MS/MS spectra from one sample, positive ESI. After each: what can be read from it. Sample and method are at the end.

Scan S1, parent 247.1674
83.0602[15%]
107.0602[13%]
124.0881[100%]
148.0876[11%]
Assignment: Ion formula probably C12H19N6+. Confidence 0.74. Retention time: 317 s.
Peak assignments: 148.0876 C8H10N3+ (C4H9N3 lost); 124.0881 C6H10N3+ (C6H9N3 lost); 107.0602 C6H7N2+ (C6H12N4 lost); 83.0602 C4H7N2+ (C8H12N4 lost)

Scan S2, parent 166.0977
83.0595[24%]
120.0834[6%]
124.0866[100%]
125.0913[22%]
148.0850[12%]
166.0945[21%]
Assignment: C8H12N3O+; most likely C8H11N3O as [M+H]+. No structure assigned. A better scan would help confirm this. Confidence 0.93. Retention time: 297 s.
Peak assignments: 124.0866 C6H10N3+ (C2H2O lost); 83.0595 C4H7N2+ (C4H5NO lost)

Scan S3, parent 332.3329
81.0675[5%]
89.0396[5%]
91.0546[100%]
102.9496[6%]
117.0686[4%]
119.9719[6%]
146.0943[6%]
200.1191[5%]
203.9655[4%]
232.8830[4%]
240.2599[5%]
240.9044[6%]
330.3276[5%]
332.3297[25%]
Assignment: Likely Benzyl-dimethyl-tetradecylammonium, CCCCCCCCCCCCCC[N+](C)(C)Cc1ccccc1 or a close isomer (C23H42N, [M]+). Class: Benzene and substituted derivatives. A better scan would help confirm this. Confidence 0.88. Retention time: 214 s.
Peak assignments: 332.3297 C23H42N+ (precursor); 117.0686 C9H9+; 91.0546 C7H7+; 89.0396 C7H5+
Chance of each structure for C23H42N [M]+: Benzyl-dimethyl-tetradecylammonium, CCCCCCCCCCCCCC[N+](C)(C)Cc1ccccc1 (0.88); other (0.12)

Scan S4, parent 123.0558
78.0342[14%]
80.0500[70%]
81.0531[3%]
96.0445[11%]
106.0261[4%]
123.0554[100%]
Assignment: [M+H]+ of C6H6N2O, probably Nicotinamide, NC(=O)c1cccnc1. Class: Pyridines and derivatives. Confidence 0.90. Retention time: 237 s.
Peak assignments: 123.0554 C6H7N2O+ (precursor); 96.0445 C5H6NO+ (HCN lost); 80.0500 C5H6N+ (HNCO lost); 78.0342 C5H4N+ (CH3NO lost)
Chance of each structure for C6H6N2O [M+H]+: Nicotinamide, NC(=O)c1cccnc1 (0.90); other (0.10)

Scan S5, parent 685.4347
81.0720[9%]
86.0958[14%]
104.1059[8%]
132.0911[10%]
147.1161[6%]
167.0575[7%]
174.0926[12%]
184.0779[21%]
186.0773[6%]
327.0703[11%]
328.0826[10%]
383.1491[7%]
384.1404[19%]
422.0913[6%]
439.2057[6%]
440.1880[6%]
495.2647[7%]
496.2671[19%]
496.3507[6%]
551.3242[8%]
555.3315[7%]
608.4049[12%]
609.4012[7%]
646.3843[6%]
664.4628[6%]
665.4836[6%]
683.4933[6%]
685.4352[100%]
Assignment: Small ions: 104.1059 C5H14NO+, 86.0958 C5H12N+. Often a marker: 104.1059 (choline), 86.0958 (leucine or isoleucine immonium); isomers are possible. Retention time: 286 s.

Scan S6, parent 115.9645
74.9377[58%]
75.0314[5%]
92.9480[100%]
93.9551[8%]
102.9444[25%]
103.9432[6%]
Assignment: Reads as inorganic or metal-containing ion. Confidence 0.80. Retention time: 214 s.

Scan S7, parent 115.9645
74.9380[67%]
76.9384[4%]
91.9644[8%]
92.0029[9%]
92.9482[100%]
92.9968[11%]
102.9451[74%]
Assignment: Reads as inorganic or metal-containing ion. Confidence 0.80. Retention time: 247 s.

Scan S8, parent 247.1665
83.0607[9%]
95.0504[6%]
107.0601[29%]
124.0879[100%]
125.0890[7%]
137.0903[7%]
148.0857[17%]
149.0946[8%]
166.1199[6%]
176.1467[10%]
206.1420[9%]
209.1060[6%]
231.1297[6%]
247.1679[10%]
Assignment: Ion formula probably C12H19N6+. Confidence 0.74. Retention time: 285 s.
Peak assignments: 247.1679 C12H19N6+ (precursor); 206.1420 C10H16N5+ (C2H3N lost); 148.0857 C8H10N3+ (C4H9N3 lost); 124.0879 C6H10N3+ (C6H9N3 lost); 107.0601 C6H7N2+ (C6H12N4 lost); 83.0607 C4H7N2+ (C8H12N4 lost)

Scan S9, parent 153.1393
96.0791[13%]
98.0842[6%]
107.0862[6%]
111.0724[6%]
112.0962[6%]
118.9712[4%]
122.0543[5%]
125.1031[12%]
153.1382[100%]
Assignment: Composition C9H17N2+; not identified further. A better scan would help confirm this. Retention time: 300 s.

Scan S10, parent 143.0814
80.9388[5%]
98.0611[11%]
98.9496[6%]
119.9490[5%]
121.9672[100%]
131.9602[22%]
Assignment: Ion formula probably C6H11N2O2+. A better scan would help confirm this. Some main peaks are unassigned, so the spectrum may be mixed. Retention time: 303 s.

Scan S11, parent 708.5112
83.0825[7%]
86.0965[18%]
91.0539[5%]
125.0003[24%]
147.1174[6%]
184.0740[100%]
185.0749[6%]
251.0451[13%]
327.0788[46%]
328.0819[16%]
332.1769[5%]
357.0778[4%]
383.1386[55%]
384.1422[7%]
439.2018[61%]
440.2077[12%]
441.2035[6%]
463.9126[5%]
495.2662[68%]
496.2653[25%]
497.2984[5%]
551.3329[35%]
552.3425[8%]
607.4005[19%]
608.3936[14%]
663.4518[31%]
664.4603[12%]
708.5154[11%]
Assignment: Neutral losses: C2H7N to 663.4518. Small ions: 147.1174 C11H15+, 86.0965 C5H12N+. Retention time: 276 s.

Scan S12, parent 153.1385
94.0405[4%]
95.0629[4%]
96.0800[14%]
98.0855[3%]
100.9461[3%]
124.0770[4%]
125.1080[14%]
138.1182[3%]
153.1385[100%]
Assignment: Composition C9H17N2+; not identified further. A better scan would help confirm this. Confidence 0.98. Retention time: 332 s.
Peak assignments: 153.1385 C9H17N2+ (precursor); 125.1080 C7H13N2+ (C2H4 lost); 96.0800 C6H10N+ (C3H7N lost)

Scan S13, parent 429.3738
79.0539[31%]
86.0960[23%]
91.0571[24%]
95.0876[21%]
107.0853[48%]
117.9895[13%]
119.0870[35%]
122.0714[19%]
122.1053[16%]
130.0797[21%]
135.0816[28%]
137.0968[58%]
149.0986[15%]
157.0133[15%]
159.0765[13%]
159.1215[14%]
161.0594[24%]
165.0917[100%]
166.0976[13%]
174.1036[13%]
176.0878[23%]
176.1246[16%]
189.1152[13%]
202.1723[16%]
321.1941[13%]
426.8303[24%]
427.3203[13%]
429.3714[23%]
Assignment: Small ions: 86.0960 C5H12N+. Often a marker: 86.0960 (leucine or isoleucine immonium); isomers are possible. Retention time: 304 s.

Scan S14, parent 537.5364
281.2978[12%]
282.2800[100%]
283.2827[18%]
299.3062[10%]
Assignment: Tentatively N-[2-(hexadecanoylamino)ethyl]hexadecanamide, CCCCCCCCCCCCCCCC(=O)NCCNC(=O)CCCCCCCCCCCCCCC or a related isomer (C34H68N2O2, [M+H]+). Class: Fatty Acyls. Confidence 0.68. Retention time: 333 s.
Peak assignments: 299.3062 C18H39N2O+; 282.2800 C18H36NO+; 281.2978 C18H37N2+
Chance of each structure for C34H68N2O2 [M+H]+: N-[2-(hexadecanoylamino)ethyl]hexadecanamide, CCCCCCCCCCCCCCCC(=O)NCCNC(=O)CCCCCCCCCCCCCCC (0.68); other (0.32)

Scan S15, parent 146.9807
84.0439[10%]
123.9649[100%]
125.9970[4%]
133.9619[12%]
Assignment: Reads as inorganic or metal-containing ion. Confidence 0.80. Retention time: 286 s.

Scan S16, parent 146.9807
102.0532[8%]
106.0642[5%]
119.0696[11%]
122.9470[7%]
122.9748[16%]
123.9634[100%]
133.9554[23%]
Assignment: Reads as inorganic or metal-containing ion. Confidence 0.80. Retention time: 255 s.

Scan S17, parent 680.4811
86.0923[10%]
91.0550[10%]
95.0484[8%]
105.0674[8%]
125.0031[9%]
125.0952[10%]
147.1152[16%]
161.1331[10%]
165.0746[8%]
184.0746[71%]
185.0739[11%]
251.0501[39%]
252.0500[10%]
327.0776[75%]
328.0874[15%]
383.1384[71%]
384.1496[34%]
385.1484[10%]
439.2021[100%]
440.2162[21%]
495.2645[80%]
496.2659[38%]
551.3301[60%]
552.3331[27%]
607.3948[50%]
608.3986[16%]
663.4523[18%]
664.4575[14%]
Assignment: Ion formula probably C42H67NO4P+. Confidence 0.85. Retention time: 284 s.
Peak assignments: 663.4523 C42H64O4P+ (NH3 lost); 607.3948 C38H56O4P+ (C4H11N lost); 551.3301 C34H48O4P+ (C8H19N lost); 495.2645 C30H40O4P+ (C12H27N lost); 439.2021 C26H32O4P+; 383.1384 C22H24O4P+; 161.1331 C12H17+; 125.0952 C8H13O+; 95.0484 C6H7O+; 91.0550 C7H7+

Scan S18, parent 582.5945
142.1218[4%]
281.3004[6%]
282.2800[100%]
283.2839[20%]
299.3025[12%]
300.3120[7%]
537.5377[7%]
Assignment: Ion formula probably C36H76N3O2+. Confidence 0.51. Retention time: 333 s.
Peak assignments: 537.5377 C34H69N2O2+ (C2H7N lost); 282.2800 C18H36NO+; 142.1218 C8H16NO+
Chance of each structure for C36H72N2O2 [M+NH4]+: N-[2-(hexadecanoylamino)ethyl]octadecanamide, CCCCCCCCCCCCCCCCCC(=O)NCCNC(=O)CCCCCCCCCCCCCCC (0.43); other (0.57)

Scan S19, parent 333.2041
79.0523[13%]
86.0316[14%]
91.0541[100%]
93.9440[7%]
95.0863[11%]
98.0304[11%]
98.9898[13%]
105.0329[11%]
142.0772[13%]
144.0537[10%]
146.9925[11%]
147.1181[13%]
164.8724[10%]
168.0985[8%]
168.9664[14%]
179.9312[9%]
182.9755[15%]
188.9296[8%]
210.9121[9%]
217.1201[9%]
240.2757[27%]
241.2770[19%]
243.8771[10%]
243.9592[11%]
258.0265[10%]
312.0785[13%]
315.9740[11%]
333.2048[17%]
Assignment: Composition C20H29O4+; not identified further. A better scan would help confirm this. Retention time: 211 s.

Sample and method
Acquired on: maXis
Run type: blank
Data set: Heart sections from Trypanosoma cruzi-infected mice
